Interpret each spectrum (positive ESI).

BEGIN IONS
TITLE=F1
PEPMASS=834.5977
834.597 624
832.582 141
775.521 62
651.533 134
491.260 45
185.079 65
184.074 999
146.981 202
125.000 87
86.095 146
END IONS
Best ion formula, uncertain: C46H86NNaO8P+. tR 13.2 min.

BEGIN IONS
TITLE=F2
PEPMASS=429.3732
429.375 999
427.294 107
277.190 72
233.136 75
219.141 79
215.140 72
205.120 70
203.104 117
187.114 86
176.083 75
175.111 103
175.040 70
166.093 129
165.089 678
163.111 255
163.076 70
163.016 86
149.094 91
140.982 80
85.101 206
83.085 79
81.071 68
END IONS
Small ions: 163.111 C11H15O+, 85.101 C6H13+. Formula: undetermined. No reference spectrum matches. tR 13.2 min.

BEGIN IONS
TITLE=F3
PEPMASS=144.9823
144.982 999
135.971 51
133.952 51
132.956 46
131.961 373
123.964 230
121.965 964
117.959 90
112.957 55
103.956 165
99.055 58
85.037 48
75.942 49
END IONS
Reads as inorganic or metal-containing ion. (p = 0.80). tR 13.2 min.

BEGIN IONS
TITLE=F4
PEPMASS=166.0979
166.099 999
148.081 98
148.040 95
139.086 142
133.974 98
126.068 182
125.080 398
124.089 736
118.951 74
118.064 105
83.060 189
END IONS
Best ion formula, uncertain: C8H12N3O+. This scan alone may not settle the call. tR 13.3 min.

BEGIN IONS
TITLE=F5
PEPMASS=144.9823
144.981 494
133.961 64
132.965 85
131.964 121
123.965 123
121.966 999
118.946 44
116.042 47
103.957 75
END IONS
Reads as inorganic or metal-containing ion. (p = 0.80). tR 13.3 min.

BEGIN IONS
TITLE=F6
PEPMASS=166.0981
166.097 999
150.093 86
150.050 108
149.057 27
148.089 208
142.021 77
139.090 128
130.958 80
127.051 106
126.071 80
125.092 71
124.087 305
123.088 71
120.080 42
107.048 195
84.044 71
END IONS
Best ion formula, uncertain: C8H12N3O+. This scan alone may not settle the call. tR 13.3 min.

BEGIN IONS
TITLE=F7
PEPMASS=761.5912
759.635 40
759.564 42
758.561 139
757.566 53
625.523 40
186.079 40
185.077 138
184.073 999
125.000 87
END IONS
Likely the lipid PC 34:1 (C42H82NO8P, [M+H]+). What was isolated is the M+1 isotope of that ion. (p = 0.87). tR 13.3 min.

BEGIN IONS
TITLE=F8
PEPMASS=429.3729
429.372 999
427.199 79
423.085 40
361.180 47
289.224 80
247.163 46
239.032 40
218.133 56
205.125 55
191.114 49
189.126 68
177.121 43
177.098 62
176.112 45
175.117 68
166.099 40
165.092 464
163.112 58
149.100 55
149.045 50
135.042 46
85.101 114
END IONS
Best ion formula, uncertain: C29H49O2+. tR 13.3 min.

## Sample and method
Organism: Homo sapiens
Mass spectrometer: maXis 4G
Study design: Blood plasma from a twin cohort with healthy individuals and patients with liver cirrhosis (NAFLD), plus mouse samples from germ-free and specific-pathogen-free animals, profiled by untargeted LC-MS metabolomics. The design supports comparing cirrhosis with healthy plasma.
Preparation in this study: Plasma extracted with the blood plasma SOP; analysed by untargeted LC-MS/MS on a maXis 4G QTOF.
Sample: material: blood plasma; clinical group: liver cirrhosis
Project: Nobel twin study blood plasma
